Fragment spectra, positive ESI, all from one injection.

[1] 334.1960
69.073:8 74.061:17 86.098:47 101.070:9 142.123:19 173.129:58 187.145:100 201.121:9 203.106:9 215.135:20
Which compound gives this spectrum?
Tentatively Leu-Thr-Thr, CC(C)CC(N)C(=O)NC(C(=O)NC(C(=O)O)C(C)O)C(C)O or a related isomer (C14H27N3O6, [M+H]+). Estimated probability 0.51. RT 1.8 min.
Possible structures for C14H27N3O6 [M+H]+ (probability): Leu-Thr-Thr, CC(C)CC(N)C(=O)NC(C(=O)NC(C(=O)O)C(C)O)C(C)O: 0.28 | Ile-Thr-Thr, CCC(C)C(N)C(=O)NC(C(=O)NC(C(=O)O)C(C)O)C(C)O: 0.08 | not listed: 0.64

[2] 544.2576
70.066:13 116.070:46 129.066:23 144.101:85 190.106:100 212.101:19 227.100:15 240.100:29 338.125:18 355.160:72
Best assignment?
Small ions: 129.066 C5H9N2O2+, 116.070 C5H10NO2+, 70.066 C4H8N+. RT 1.7 min.

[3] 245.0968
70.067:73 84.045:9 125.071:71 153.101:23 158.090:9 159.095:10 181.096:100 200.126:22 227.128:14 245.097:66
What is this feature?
Small ions: 125.071 C6H9N2O+, 84.045 C4H6NO+. RT 1.7 min.

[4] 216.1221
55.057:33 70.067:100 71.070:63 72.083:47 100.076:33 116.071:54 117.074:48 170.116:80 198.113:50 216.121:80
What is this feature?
Precursor loses H2O to 198.113, CH2O2 to 170.116. Small ions: 116.071 C5H10NO2+. RT 1.7 min.

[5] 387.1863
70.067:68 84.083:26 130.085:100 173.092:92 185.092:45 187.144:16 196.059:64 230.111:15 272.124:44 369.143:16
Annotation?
Small ions: 173.092 C7H13N2O3+. RT 1.8 min.

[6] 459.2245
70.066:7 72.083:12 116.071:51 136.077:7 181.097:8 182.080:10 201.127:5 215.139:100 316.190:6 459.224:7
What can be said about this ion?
Small ions: 116.071 C5H10NO2+, 70.066 C4H8N+. RT 1.8 min.

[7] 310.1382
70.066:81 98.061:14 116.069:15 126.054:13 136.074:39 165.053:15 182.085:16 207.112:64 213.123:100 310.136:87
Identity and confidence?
Ion formula probably C12H21N3NaO5+. This spectrum alone may not be enough to confirm it. Estimated probability 0.55. RT 1.8 min.

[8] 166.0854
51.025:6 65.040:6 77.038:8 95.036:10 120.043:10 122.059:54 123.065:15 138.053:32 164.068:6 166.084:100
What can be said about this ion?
Precursor loses C2H6O to 120.043. Small ions: 77.038 C6H5+. RT 1.8 min.

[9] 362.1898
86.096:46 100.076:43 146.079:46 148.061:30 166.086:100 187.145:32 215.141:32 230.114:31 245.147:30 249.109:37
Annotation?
Ion formula probably C15H28N3O7+. This scan alone may not settle the call. Estimated probability 0.66. RT 1.7 min.
Possible structures for C15H27N3O7 [M+H]+ (probability): Leu-Glu-Thr, CC(C)CC(N)C(=O)NC(CCC(=O)O)C(=O)NC(C(=O)O)C(C)O: 0.13 | Ile-Glu-Thr, CCC(C)C(N)C(=O)NC(CCC(=O)O)C(=O)NC(C(=O)O)C(C)O: 0.11 | not listed: 0.76

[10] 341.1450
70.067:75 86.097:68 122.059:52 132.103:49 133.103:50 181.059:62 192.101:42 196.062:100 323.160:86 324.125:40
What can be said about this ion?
Small ions: 86.097 C5H12N+. RT 1.7 min.

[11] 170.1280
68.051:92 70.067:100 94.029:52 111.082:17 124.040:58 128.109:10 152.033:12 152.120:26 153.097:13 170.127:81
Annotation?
No confident match or formula. RT 1.8 min.

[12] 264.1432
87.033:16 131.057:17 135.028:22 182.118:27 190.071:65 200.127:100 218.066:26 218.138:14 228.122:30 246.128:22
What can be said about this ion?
Precursor loses 2 H2O to 228.122, CH2O2 to 218.138. C11H22NO6+; most likely C11H21NO6 as [M+H]+. No structure assigned. Likely class: Carboxylic acids and derivatives. Estimated probability 0.91. RT 1.7 min.
Possible structures for C11H21NO6 [M+H]+ (probability): CC(C)CC(NCC(=O)C(O)C(O)CO)C(=O)O: 0.19 | CC(C)CC(NCC1(O)OCC(O)C1O)C(=O)O (in silico): 0.16 | not listed: 0.65

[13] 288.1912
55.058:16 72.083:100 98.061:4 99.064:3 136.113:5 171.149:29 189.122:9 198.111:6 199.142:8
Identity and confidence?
The ion is C13H26N3O4+. This scan alone may not settle the call. Some main peaks are unassigned, so the spectrum may be mixed. RT 1.8 min.

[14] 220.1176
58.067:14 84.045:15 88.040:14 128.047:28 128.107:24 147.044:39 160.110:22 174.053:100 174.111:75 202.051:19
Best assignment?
C9H18NO5+; most likely C9H17NO5 as [M+H]+. No structure assigned. Estimated probability 0.77. RT 1.7 min.

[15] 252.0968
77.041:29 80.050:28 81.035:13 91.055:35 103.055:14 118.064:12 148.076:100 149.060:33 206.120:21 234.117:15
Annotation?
Small ions: 80.050 C5H6N+. Tentative formulas, best first: C11H14N3O4+, score 0.50. If right, neutral C11H13N3O4, [M+H]+. RT 1.8 min.

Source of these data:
Source given for the study: vinegar
MS platform: Agilent 5977B,  TripleTOF5600
Material: commercial vinegar
Data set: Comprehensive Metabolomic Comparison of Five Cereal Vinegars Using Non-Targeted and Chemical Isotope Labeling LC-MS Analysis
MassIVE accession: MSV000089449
